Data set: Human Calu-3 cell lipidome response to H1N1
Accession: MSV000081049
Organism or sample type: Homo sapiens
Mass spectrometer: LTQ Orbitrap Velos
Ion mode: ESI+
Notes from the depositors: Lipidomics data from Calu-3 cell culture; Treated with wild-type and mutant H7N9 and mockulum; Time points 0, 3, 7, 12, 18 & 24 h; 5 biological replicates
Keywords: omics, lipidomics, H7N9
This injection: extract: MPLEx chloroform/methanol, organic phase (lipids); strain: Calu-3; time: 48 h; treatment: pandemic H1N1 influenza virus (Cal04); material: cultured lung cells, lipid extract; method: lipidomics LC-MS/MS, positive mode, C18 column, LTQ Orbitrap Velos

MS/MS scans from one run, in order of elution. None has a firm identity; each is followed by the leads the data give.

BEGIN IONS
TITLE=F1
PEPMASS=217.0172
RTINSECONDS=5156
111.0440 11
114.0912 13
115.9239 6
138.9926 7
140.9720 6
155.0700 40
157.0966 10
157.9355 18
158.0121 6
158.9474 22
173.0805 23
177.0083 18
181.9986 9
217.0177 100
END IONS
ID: No formula scored well. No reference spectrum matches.

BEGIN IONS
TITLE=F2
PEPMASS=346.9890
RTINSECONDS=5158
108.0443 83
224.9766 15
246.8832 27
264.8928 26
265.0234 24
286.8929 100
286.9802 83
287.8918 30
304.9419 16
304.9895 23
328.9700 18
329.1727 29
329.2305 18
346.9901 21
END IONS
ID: Neutral losses: C3H6 to 304.9419. No formula scored well. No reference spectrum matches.

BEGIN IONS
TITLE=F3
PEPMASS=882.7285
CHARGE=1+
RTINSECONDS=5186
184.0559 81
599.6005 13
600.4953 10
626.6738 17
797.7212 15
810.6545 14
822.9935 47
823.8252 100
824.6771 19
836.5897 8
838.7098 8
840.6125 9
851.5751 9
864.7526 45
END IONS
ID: Tentative composition C52H101NO7P+. This ion alone may not settle the call.

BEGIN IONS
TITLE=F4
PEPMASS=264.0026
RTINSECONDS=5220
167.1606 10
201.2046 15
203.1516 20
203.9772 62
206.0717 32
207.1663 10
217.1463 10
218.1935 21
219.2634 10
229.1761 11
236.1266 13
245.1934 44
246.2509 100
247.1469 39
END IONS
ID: Reads as inorganic or metal-containing ion. A better scan would help confirm this.

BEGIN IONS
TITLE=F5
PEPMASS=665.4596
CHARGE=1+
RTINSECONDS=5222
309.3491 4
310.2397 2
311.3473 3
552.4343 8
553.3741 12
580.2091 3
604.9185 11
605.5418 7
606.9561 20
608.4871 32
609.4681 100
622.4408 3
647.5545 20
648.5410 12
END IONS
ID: Tentative composition C42H64O4P+. What was isolated is the M+2 isotope of that ion.

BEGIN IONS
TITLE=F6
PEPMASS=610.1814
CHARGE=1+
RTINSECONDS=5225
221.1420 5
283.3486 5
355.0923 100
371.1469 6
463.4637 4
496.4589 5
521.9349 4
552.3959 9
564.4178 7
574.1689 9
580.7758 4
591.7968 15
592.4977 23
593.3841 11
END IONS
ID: Reads as siloxane background ion. A better scan would help confirm this.

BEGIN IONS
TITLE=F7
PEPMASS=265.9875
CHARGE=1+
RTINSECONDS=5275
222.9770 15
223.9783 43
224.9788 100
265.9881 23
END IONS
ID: Reads as inorganic or metal-containing ion.

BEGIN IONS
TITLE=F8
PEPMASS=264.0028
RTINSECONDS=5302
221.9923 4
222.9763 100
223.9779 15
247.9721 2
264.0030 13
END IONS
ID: Reads as inorganic or metal-containing ion.

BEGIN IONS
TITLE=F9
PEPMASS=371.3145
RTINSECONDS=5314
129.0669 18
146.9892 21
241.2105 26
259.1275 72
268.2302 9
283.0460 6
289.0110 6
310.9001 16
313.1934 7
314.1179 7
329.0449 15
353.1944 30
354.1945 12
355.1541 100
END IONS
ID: Composition C22H43O4+; not identified further. A better scan would help confirm this. Much of the strong signal is not assigned to this ion.

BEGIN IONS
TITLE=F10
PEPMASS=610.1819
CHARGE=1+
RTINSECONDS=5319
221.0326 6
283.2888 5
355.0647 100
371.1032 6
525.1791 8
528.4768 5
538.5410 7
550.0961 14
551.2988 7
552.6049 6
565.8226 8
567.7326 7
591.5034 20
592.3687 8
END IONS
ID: Reads as siloxane background ion. A better scan would help confirm this.

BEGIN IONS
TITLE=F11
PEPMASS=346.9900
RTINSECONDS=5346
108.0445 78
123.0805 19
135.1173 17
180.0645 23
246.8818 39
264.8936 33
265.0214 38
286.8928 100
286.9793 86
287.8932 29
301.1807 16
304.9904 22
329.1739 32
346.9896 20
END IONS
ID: By mass alone: 135.1173 C10H15+, 123.0805 C8H11O+, 108.0445 C6H6NO+. No formula scored well. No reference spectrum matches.

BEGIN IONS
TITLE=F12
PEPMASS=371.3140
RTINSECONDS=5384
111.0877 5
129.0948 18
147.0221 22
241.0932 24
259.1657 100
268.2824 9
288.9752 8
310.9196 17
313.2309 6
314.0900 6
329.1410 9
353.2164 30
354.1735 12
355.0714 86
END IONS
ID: Composition C22H43O4+; not identified further. A better scan would help confirm this. Much of the strong signal is not assigned to this ion.

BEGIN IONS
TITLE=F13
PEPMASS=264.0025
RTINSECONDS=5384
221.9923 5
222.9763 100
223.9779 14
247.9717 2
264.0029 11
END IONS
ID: Reads as inorganic or metal-containing ion.
